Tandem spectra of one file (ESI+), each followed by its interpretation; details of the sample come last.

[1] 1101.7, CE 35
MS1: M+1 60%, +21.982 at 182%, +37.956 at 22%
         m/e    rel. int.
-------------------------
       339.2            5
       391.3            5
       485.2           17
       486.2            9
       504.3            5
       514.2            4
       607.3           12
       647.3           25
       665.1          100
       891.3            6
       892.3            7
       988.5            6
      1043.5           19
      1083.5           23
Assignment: Tentative composition C60H93N8O11+. Eluted at 0.1 min.

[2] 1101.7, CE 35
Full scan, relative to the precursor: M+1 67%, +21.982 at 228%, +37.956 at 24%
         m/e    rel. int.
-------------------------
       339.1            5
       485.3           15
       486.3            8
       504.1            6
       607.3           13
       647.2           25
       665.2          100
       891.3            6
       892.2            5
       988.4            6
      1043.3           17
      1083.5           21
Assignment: Tentative composition C60H93N8O11+. Eluted at 3.7 min.

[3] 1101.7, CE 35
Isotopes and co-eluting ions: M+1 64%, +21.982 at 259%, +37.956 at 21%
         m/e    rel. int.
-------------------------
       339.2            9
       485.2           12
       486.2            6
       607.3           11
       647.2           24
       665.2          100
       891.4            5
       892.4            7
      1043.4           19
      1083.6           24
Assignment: [M+H]+ of C60H92N8O11; a weak lead is Aureobasidin A, CCC(C)C1NC(=O)C2CCCN2C(=O)C(Cc2ccccc2)N(C)C(=O)C(Cc2ccccc2)NC(=O)C(C(C)C)N(C)C(=O)C(C(C)CC)OC(=O)C(C(C)(C)O)N(C)C(=O)C(CC(C)C)NC(=O)C(C(C)C)N(C)C1=O or something close to it. Eluted at 4.4 min.

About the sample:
Source given for the study: Spinacia oleracea
Instrument: LTQ-FT (Thermo Fisher Scientific)
Sample: tissue: leaf; treatment: UV cut film; cultivar: Nihon; organism: Spinacia oleracea
